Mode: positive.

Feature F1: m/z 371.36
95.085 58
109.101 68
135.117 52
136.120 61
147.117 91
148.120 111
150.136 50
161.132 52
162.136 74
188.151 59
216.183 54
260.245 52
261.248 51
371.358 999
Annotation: By mass alone: 161.132 C12H17+, 147.117 C11H15+, 135.117 C10H15+, 109.101 C8H13+, 95.085 C7H11+. Eluted at 72.5 min.

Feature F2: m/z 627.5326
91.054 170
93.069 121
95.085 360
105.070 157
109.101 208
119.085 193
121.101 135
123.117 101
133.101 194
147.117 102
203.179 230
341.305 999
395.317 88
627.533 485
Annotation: By mass alone: 147.117 C11H15+, 133.101 C10H13+, 123.117 C9H15+, 121.101 C9H13+, 119.085 C9H11+, 109.101 C8H13+, 105.070 C8H9+, 95.085 C7H11+, 93.069 C7H9+, 91.054 C7H7+. Eluted at 72.9 min.

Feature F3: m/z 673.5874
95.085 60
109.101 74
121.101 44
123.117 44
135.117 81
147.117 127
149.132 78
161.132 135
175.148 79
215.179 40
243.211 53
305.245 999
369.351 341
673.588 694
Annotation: By mass alone: 161.132 C12H17+, 149.132 C11H17+, 147.117 C11H15+, 135.117 C10H15+, 109.101 C8H13+, 95.085 C7H11+. Eluted at 73.3 min.

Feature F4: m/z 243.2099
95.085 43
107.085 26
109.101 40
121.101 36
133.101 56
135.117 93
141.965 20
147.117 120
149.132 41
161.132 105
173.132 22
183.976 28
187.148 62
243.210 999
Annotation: By mass alone: 173.132 C13H17+, 161.132 C12H17+, 149.132 C11H17+, 147.117 C11H15+, 135.117 C10H15+, 133.101 C10H13+, 121.101 C9H13+, 109.101 C8H13+, 107.085 C8H11+, 95.085 C7H11+. Eluted at 73.4 min.

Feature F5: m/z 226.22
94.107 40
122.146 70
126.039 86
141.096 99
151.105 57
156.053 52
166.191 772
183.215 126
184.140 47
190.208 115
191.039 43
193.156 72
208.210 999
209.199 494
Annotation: No confident match or formula. Eluted at 73.8 min.

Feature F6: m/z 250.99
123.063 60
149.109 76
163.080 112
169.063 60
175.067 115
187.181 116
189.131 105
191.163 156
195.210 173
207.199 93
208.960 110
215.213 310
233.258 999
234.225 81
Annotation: Reads as inorganic or metal-containing ion. This scan alone may not settle the call. Eluted at 76.0 min.

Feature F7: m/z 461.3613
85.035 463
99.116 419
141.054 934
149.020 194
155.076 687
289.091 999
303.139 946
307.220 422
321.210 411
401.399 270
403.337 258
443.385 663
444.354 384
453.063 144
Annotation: By mass alone: 99.116 C7H15+. Eluted at 76.6 min.

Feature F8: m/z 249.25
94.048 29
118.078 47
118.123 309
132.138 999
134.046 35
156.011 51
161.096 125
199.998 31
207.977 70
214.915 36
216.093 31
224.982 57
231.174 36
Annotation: Unknown. Eluted at 76.6 min.

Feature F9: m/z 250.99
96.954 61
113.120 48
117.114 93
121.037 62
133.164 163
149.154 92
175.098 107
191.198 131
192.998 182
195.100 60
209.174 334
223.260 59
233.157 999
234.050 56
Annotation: Reads as inorganic or metal-containing ion. This scan alone may not settle the call. Eluted at 77.0 min.

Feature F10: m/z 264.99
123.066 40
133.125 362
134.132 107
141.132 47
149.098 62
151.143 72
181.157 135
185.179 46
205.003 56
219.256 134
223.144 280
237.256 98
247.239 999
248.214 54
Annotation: Reads as inorganic or metal-containing ion. This scan alone may not settle the call. Eluted at 77.6 min.

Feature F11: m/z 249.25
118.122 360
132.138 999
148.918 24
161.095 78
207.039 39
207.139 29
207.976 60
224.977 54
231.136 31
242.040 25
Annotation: No annotation. Eluted at 77.6 min.

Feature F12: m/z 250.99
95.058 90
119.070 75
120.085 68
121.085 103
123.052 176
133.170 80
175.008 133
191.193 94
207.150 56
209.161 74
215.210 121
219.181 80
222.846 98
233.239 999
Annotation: Reads as inorganic or metal-containing ion. This scan alone may not settle the call. Eluted at 78.1 min.

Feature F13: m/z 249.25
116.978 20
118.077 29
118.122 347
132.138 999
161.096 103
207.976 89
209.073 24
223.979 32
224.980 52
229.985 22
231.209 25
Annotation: Not annotated. Eluted at 78.6 min.

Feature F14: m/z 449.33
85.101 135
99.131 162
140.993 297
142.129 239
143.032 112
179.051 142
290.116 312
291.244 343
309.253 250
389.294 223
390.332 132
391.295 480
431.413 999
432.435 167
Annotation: By mass alone: 85.101 C6H13+. Eluted at 78.9 min.

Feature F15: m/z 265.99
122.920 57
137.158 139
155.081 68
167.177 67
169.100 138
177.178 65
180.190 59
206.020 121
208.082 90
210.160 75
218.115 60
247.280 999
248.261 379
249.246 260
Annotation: Reads as inorganic or metal-containing ion. This scan alone may not settle the call. Eluted at 79.6 min.

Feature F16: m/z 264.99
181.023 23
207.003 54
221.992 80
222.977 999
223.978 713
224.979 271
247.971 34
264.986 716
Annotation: Reads as inorganic or metal-containing ion. Eluted at 79.6 min.

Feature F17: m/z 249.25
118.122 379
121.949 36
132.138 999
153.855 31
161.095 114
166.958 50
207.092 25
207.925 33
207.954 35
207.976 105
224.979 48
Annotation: Not annotated. Eluted at 80.0 min.

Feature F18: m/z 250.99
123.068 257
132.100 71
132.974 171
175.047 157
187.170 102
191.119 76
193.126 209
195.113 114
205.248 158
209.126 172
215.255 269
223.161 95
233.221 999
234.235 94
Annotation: Reads as inorganic or metal-containing ion. This scan alone may not settle the call. Eluted at 80.1 min.

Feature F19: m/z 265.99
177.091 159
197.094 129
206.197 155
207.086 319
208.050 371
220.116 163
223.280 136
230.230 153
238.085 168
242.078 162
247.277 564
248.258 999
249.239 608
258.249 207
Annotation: Reads as inorganic or metal-containing ion. This scan alone may not settle the call. Eluted at 80.7 min.

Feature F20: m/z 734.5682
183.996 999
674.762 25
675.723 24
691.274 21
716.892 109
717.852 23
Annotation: Unknown. Eluted at 80.9 min.

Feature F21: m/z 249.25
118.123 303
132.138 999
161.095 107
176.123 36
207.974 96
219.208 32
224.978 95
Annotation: No confident match or formula. Eluted at 81.0 min.

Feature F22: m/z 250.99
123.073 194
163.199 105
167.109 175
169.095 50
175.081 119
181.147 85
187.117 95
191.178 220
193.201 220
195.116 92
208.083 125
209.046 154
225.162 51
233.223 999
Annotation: Reads as inorganic or metal-containing ion. This scan alone may not settle the call. Eluted at 81.2 min.

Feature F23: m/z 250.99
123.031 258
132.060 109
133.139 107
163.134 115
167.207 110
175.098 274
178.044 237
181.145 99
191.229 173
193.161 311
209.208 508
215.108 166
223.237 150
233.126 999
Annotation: Reads as inorganic or metal-containing ion. This scan alone may not settle the call. Eluted at 82.2 min.

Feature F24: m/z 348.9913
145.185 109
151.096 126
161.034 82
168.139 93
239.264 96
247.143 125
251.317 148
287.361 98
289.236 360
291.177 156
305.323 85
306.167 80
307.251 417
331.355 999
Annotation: No annotation. Eluted at 82.2 min.

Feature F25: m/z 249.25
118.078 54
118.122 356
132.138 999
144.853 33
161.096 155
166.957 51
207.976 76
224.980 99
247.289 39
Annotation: Not annotated. Eluted at 83.1 min.

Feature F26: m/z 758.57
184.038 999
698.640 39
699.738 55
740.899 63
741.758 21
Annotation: Not annotated. Eluted at 83.7 min.

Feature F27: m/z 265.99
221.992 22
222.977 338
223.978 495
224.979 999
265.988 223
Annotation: Reads as inorganic or metal-containing ion. Eluted at 83.8 min.

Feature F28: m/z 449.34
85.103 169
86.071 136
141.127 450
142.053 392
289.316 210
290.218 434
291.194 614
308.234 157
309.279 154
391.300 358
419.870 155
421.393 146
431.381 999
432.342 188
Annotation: By mass alone: 86.071 C3H8N3+. Eluted at 84.1 min.

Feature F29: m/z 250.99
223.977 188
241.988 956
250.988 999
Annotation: Reads as inorganic or metal-containing ion. Eluted at 84.3 min.

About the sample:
Source: Papio anubis
Mass spectrometer: LTQ Orbitrap Velos (Thermo Scientific)
This injection: material: fetal cardiac tissue
Study: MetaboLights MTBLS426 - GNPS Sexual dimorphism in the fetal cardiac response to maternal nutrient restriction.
Keywords: Papio anubis
Repository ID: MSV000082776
